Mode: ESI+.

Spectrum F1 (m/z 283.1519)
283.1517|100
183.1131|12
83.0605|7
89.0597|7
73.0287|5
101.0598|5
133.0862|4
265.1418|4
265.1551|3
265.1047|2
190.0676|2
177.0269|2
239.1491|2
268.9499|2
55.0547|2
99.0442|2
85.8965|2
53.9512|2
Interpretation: Best ion formula, uncertain: C13H24NaO5+. This spectrum alone may not be enough to confirm it. It comes off at 1.4 min.

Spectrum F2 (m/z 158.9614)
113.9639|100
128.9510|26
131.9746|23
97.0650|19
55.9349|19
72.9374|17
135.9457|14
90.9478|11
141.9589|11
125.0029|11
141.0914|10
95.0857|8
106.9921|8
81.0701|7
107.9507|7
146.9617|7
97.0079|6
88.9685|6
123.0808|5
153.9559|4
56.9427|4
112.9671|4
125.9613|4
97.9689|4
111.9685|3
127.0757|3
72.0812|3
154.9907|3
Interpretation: Likely inorganic or metal-containing ion. Estimated probability 0.80. It comes off at 1.4 min.

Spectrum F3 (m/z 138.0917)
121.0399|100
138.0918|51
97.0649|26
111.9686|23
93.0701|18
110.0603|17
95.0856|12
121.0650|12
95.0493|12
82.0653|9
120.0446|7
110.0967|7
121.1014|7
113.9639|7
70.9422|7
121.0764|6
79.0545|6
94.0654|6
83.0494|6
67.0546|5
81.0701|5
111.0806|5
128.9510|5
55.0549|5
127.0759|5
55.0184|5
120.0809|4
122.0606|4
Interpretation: Best ion formula, uncertain: C8H12NO+. It comes off at 1.4 min.

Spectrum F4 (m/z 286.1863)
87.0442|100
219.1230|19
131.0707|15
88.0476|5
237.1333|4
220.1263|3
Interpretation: Ion C11H28NO7+, likely [M+NH4]+ of C11H24O7; structure open. Estimated probability 0.71. It comes off at 1.4 min.
Assigned peaks: 87.0442 C4H7O2+; 131.0707 C6H11O3+; 219.1230 C10H19O5+
Ranked candidates for C11H24O7 [M+NH4]+: COC(O)COCCOCCOCCOCCO (0.15); other (0.85)

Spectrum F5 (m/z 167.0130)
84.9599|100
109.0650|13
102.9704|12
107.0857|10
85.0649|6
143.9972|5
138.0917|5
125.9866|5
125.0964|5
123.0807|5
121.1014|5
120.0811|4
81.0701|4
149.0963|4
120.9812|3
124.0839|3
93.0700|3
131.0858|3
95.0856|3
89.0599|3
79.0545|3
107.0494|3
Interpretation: Reads as calcium adduct ion (CaC5H7N2O2+). Estimated probability 0.54. It comes off at 1.4 min.

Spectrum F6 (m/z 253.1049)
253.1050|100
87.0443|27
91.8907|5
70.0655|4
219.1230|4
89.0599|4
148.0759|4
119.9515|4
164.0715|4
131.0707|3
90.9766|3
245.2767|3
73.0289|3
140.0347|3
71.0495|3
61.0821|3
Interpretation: By mass alone: 131.0707 C6H11O3+, 89.0599 C4H9O2+, 87.0443 C4H7O2+, 73.0289 C3H5O2+, 71.0495 C4H7O+, 70.0655 C4H8N+. No confident formula. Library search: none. It comes off at 1.4 min.

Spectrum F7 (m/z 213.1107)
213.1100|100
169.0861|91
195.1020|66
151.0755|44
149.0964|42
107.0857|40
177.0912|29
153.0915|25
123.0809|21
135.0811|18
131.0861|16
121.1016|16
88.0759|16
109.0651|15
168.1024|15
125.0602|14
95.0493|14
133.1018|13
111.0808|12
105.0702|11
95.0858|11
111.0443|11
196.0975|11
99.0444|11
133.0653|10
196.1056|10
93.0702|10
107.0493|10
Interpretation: By mass alone: 168.1024 C9H14NO2+, 153.0915 C9H13O2+, 149.0964 C10H13O+, 125.0602 C7H9O2+, 123.0809 C8H11O+, 121.1016 C9H13+, 111.0808 C7H11O+, 111.0443 C6H7O2+, 109.0651 C7H9O+, 107.0857 C8H11+, 107.0493 C7H7O+, 105.0702 C8H9+, 99.0444 C5H7O2+, 95.0858 C7H11+, 95.0493 C6H7O+, 93.0702 C7H9+, 88.0759 C4H10NO+. No confident formula. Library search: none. It comes off at 1.5 min.

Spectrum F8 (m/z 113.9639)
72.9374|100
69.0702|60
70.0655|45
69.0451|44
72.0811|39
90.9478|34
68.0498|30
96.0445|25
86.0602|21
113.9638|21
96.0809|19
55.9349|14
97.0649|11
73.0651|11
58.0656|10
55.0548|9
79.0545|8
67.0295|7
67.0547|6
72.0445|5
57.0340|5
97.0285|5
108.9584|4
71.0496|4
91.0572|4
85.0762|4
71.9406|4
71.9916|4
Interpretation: Reads as iron adduct ion (FeC2H4NO+). Estimated probability 0.97. It comes off at 1.5 min.

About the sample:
Species: Homo sapiens
Acquired on: Q Exactive
Study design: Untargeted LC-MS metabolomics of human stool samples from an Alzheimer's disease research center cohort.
Material: stool
Title: U19 Stanford ADRC Samples
Accession: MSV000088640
